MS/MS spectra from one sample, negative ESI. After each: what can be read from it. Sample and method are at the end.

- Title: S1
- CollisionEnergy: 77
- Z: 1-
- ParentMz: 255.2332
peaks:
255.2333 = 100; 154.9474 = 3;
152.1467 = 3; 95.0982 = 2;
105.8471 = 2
Composition C16H31O2-; not identified further. RT = 5.9 min

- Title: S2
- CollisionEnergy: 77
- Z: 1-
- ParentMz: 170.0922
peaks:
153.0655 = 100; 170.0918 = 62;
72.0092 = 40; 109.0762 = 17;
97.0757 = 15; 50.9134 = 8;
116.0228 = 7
Precursor loses NH3 to 153.0655. RT = 5.9 min

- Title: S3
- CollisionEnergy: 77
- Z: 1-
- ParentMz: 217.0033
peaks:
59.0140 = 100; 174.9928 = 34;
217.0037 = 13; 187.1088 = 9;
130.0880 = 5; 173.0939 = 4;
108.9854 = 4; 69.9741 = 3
Tentative composition C4H9O8S-. Another ion of the same compound would help confirm this. RT = 5.9 min.
Assigned peaks: 59.0140 C2H3O2-; 174.9928 C2H7O7S- (C2H2O lost); 217.0037 precursor

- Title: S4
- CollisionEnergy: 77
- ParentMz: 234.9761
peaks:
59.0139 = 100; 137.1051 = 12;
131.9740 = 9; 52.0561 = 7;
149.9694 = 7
Likely inorganic or metal-containing ion. This scan alone may not settle the call. RT = 5.9 min

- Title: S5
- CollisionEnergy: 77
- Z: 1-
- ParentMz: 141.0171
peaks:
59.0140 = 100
Tentative composition C4H6NaO4-. Another ion of the same compound would help confirm this. RT = 5.9 min.
Assigned peaks: 59.0140 C2H3O2- (C2H3NaO2 lost)

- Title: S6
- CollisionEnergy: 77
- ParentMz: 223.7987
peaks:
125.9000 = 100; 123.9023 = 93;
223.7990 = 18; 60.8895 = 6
Likely inorganic or metal-containing ion. This scan alone may not settle the call. RT = 5.9 min

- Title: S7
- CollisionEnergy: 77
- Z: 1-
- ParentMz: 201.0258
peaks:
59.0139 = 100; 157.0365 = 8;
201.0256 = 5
Formula candidates: C5H13O4S2- 0.17. RT = 5.9 min

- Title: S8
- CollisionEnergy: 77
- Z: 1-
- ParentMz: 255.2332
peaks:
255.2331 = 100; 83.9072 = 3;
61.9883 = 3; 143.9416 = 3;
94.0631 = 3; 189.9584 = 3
Composition C16H31O2-; not identified further. RT = 5.9 min

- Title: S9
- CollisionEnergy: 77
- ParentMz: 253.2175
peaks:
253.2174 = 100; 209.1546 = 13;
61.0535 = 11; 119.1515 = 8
Ion C16H29O2-, likely [M-H]- of C16H30O2; structure open. RT = 5.9 min

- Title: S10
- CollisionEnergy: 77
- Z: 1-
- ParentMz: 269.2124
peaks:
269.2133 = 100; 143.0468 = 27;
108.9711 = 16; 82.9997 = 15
Tentative composition C16H29O3-. This scan alone may not settle the call. The spectrum may be mixed. RT = 5.9 min

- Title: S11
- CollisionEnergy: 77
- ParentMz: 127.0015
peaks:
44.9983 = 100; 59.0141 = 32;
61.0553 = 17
Reads as salt cluster ion (C3H4O4Na-). This scan alone may not settle the call. RT = 5.9 min

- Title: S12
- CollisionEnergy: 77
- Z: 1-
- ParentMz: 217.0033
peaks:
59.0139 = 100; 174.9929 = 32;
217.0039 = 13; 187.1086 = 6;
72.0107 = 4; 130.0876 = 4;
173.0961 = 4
Tentative composition C4H9O8S-. Another ion of the same compound would help confirm this. RT = 5.9 min.
Assigned peaks: 59.0139 C2H3O2-; 174.9929 C2H7O7S- (C2H2O lost); 217.0039 precursor

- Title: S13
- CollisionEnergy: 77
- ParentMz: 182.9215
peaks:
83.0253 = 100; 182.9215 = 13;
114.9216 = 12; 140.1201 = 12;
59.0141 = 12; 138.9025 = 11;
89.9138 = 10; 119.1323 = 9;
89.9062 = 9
No annotation. RT = 5.9 min

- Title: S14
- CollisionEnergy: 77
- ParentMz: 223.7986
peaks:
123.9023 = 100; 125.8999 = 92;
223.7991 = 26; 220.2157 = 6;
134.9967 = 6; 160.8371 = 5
Likely inorganic or metal-containing ion. RT = 6.0 min

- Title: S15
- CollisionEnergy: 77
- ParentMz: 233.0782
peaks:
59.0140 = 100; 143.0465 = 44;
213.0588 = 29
Ion C8H13N2O6-, likely [M-H]- of C8H14N2O6; structure open. The spectrum may be mixed. RT = 6.0 min.
Assigned peaks: 59.0140 C2H3O2-; 143.0465 C5H7N2O3- (C3H6O3 lost)

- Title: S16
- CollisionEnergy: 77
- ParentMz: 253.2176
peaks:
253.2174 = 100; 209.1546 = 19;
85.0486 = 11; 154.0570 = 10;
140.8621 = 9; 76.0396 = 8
Ion C16H29O2-, likely [M-H]- of C16H30O2; structure open. RT = 6.0 min

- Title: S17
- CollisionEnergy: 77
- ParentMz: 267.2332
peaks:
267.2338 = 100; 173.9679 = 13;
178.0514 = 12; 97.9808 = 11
Composition C17H31O2-; not identified further. RT = 6.0 min

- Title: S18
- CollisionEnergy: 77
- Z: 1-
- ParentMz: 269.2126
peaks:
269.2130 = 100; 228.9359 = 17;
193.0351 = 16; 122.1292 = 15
Tentative composition C16H29O3-. RT = 6.0 min

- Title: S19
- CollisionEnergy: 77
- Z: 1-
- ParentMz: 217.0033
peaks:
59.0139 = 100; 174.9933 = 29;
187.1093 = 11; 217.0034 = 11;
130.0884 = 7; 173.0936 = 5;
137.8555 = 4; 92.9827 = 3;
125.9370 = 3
Precursor loses C2H2O to 174.9933. Formula candidates: C4H11O6P2- 0.37. RT = 6.0 min

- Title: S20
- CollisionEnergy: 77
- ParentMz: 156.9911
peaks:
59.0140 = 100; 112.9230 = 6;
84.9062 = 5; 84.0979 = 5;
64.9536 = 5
Precursor loses H3PO4 to 59.0140. RT = 6.0 min

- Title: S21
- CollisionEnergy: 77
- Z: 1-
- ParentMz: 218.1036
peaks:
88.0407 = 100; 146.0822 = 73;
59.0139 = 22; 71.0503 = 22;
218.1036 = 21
Likely pantothenic acid, CC(C)(CO)C(O)C(=O)NCCC(=O)O (C9H17NO5, [M-H]-). RT = 6.0 min.
Assigned peaks: 59.0139 C2H3O2- acetate or sugar cross-ring ion; 71.0503 C4H7O-; 88.0407 C3H6NO2-; 146.0822 C6H12NO3- (C3H4O2 lost); 218.1036 precursor
Candidates for C9H17NO5 [M-H]-, with the chance of each: pantothenic acid, CC(C)(CO)C(O)C(=O)NCCC(=O)O 89%; not listed 11%

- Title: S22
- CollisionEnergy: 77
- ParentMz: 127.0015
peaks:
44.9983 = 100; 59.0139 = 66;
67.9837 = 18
Reads as salt cluster ion (C3H4O4Na-). This scan alone may not settle the call. RT = 6.0 min

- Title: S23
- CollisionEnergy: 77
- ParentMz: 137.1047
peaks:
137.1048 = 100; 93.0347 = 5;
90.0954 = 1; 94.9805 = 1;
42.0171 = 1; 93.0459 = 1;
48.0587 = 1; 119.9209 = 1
Unassigned. RT = 6.1 min

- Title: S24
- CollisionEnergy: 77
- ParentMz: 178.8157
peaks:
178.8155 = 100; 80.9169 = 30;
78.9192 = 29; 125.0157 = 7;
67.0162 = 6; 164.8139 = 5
Likely inorganic or metal-containing ion. RT = 6.1 min

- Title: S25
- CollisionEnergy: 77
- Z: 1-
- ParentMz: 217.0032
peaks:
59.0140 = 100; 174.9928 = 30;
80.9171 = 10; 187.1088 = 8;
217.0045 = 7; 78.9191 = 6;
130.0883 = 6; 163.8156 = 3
Tentative composition C4H9O8S-. Another ion of the same compound would help confirm this. RT = 6.1 min.
Assigned peaks: 59.0140 C2H3O2-; 174.9928 C2H7O7S- (C2H2O lost); 217.0045 precursor

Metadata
Acquired on: Thermo Orbitrap Exploris 240
Sample: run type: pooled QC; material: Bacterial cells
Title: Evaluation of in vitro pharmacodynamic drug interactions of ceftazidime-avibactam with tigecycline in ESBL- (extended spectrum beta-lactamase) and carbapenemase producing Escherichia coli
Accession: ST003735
